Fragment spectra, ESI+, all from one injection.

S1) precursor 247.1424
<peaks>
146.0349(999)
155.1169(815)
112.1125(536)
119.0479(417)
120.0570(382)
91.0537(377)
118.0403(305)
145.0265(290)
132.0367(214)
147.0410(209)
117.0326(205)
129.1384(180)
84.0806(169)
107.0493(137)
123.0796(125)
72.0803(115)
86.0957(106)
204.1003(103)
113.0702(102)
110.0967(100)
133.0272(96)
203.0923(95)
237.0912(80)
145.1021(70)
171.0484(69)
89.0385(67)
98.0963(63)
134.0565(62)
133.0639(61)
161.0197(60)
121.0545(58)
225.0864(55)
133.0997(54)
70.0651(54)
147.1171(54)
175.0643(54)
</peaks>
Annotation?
Tentative formulas, best first: C14H19N2O2+ (score 0.64, explains 91%). If C14H19N2O2+: fragment formulas: 204.1003 C12H14NO2+, 155.1169 C8H15N2O+, 147.1171 C11H15+, 145.1021 C11H13+, 145.0265 C9H5O2+, 133.0997 C10H13+, 133.0639 C9H9O+, 133.0272 C8H5O2+, 123.0796 C8H11O+, 119.0479 C8H7O+, 117.0326 C8H5O+, 113.0702 C5H9N2O+, 112.1125 C7H14N+, 110.0967 C7H12N+, 107.0493 C7H7O+, 98.0963 C6H12N+, 91.0537 C7H7+, 89.0385 C7H5+, 86.0957 C5H12N+, 84.0806 C5H10N+, 72.0803 C4H10N+, 70.0651 C4H8N+. Retention 194 s.

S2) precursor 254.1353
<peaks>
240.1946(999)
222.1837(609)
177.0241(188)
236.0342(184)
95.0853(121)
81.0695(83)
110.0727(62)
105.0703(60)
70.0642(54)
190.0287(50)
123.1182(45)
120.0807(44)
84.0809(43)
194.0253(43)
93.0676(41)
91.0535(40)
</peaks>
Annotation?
Small ions: 95.0853 C7H11+, 70.0642 C4H8N+. Retention 189 s.

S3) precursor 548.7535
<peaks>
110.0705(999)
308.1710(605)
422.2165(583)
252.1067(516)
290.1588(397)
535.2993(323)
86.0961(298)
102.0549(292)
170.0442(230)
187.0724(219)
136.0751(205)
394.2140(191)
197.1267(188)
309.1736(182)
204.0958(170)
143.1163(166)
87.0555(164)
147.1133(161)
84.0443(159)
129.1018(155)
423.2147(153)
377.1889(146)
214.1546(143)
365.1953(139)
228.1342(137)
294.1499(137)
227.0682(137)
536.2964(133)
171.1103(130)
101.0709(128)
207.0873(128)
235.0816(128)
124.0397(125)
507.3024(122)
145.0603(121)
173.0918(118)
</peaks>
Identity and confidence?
Small ions: 102.0549 C4H8NO2+, 101.0709 C4H9N2O+, 87.0555 C3H7N2O+, 86.0961 C5H12N+, 84.0443 C4H6NO+. Often a marker: 86.0961 (leucine or isoleucine immonium), 84.0443 (glutamate or glutamine fragment); isomers are possible. Retention 162 s.

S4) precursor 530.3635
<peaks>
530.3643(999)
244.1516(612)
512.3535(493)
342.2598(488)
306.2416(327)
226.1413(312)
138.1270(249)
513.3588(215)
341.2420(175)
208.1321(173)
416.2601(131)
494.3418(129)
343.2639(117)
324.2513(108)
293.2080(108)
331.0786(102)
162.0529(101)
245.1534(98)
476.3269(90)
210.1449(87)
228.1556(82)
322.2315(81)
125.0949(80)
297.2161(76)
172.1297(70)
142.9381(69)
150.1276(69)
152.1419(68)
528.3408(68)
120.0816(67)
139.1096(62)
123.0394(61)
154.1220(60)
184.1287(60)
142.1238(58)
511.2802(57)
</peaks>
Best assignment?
Tentative composition C28H52NO8+. Retention 286 s.
Peaks:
  530.3643 precursor
  512.3535 C28H50NO7+ (loss of H2O)
  494.3418 C28H48NO6+ (loss of 2 H2O)
  416.2601 C21H38NO7+ (loss of C7H14O)
  342.2598 C19H36NO4+ (loss of C9H16O4)
  324.2513 C19H34NO3+
  306.2416 C19H32NO2+
  293.2080 C18H29O3+
  244.1516 C12H22NO4+
  226.1413 C12H20NO3+
  208.1321 C12H18NO2+
  162.0529 C9H8NO2+
  154.1220 C9H16NO+
  152.1419 C10H18N+
  150.1276 C10H16N+
  139.1096 C9H15O+
  138.1270 C9H16N+
  125.0949 C8H13O+
  120.0816 C8H10N+

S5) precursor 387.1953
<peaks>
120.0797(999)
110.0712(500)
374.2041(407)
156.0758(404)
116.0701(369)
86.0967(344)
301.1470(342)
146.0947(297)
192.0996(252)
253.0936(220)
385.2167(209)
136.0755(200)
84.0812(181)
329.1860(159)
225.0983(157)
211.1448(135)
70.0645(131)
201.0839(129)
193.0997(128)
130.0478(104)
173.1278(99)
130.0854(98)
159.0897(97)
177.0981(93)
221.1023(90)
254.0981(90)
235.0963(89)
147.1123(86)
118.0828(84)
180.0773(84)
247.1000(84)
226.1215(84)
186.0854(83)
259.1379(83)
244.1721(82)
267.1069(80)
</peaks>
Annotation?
Small ions: 116.0701 C5H10NO2+, 86.0967 C5H12N+, 84.0812 C5H10N+, 70.0645 C4H8N+. Often a marker: 86.0967 (leucine or isoleucine immonium), 84.0812 (lysine or pipecolate immonium); isomers are possible. Retention 209 s.

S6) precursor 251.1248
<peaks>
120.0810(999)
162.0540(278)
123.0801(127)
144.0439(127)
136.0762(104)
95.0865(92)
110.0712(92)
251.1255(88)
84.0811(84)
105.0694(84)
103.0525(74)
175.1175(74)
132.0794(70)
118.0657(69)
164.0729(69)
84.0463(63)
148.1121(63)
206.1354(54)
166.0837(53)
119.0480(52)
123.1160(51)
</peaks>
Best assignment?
Small ions: 148.1121 C10H14N+, 120.0810 C8H10N+, 95.0865 C7H11+, 84.0811 C5H10N+. Often a marker: 120.0810 (phenylalanine immonium); isomers are possible. Retention 64 s.

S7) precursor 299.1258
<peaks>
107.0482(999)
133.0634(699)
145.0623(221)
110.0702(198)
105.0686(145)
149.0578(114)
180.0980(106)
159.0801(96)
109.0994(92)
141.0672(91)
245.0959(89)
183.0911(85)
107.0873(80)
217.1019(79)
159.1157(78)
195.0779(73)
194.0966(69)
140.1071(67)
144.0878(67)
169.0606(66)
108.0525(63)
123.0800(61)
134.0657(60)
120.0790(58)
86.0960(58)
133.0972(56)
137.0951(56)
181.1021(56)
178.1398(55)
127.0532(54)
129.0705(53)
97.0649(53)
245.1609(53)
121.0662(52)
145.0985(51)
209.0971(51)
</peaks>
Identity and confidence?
Likely formula C18H18O4 ([M+H]+, ion C18H19O4+). Retention 241 s.
Peaks:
  245.0959 C18H13O+ (loss of 3 H2O)
  217.1019 C17H13+ (loss of CH6O4)
  209.0971 C15H13O+ (loss of C3H6O3)
  195.0779 C14H11O+ (loss of C4H8O3)
  181.1021 C14H13+ (loss of C4H6O4)
  159.1157 C12H15+ (loss of C6H4O4)
  159.0801 C11H11O+ (loss of C7H8O3)
  149.0578 C9H9O2+ (loss of C9H10O2)
  137.0951 C9H13O+ (loss of C9H6O3)
  133.0634 C9H9O+ (loss of C9H10O3)
  129.0705 C10H9+ (loss of C8H10O4)
  127.0532 C10H7+ (loss of C8H12O4)
  123.0800 C8H11O+ (loss of C10H8O3)
  109.0994 C8H13+ (loss of C10H6O4)
  107.0482 C7H7O+ (loss of C11H12O3)
  105.0686 C8H9+ (loss of C10H10O4)
  97.0649 C6H9O+
Possible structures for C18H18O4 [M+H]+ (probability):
  Enterolactone, O=C1OCC(Cc2cccc(O)c2)C1Cc1cccc(O)c1 (0.28)
  3,4-bis[(4-hydroxyphenyl)methyl]oxolan-2-one, O=C1OCC(Cc2ccc(O)cc2)C1Cc1ccc(O)cc1 (0.09)
  something else (0.63)

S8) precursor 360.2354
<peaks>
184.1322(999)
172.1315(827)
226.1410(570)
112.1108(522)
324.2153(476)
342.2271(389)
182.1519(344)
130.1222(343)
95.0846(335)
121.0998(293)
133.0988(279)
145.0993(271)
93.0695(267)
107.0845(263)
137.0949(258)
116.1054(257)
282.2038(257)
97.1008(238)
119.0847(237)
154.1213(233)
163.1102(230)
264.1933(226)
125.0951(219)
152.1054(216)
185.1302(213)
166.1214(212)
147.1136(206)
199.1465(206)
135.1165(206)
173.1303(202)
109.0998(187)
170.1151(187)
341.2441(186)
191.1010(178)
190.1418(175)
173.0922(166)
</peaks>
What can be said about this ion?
Tentative composition C18H34NO6+. Retention 269 s.
Peaks:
  342.2271 C18H32NO5+ (loss of H2O)
  324.2153 C18H30NO4+ (loss of 2 H2O)
  282.2038 C16H28NO3+ (loss of C2H6O3)
  264.1933 C16H26NO2+ (loss of C2H8O4)
  226.1410 C12H20NO3+ (loss of C6H14O3)
  199.1465 C15H19+ (loss of C3H15NO6)
  190.1418 C9H20NO3+ (loss of C9H14O3)
  185.1302 C14H17+ (loss of C4H17NO6)
  184.1322 C10H18NO2+ (loss of C8H16O4)
  182.1519 C11H20NO+ (loss of C7H14O5)
  173.1303 C13H17+ (loss of C5H17NO6)
  172.1315 C9H18NO2+ (loss of C9H16O4)
  166.1214 C10H16NO+ (loss of C8H18O5)
  163.1102 C11H15O+ (loss of C7H19NO5)
  154.1213 C9H16NO+
  152.1054 C9H14NO+
  145.0993 C11H13+
  137.0949 C9H13O+
  135.1165 C10H15+
  130.1222 C7H16NO+
  125.0951 C8H13O+
  121.0998 C9H13+
  119.0847 C9H11+
  116.1054 C6H14NO+
  112.1108 C7H14N+
  109.0998 C8H13+
  107.0845 C8H11+
  97.1008 C7H13+
  95.0846 C7H11+
  93.0695 C7H9+

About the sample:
Organism: Mus musculus
Mass spectrometer: maXis
Preparation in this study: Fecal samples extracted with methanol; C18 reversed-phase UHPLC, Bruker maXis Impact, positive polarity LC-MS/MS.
Material: feces
Method: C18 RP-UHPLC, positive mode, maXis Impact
Extract: methanol
Title: SEED Mouse Fecal
Tags: mouse, fecal, SEED
MassIVE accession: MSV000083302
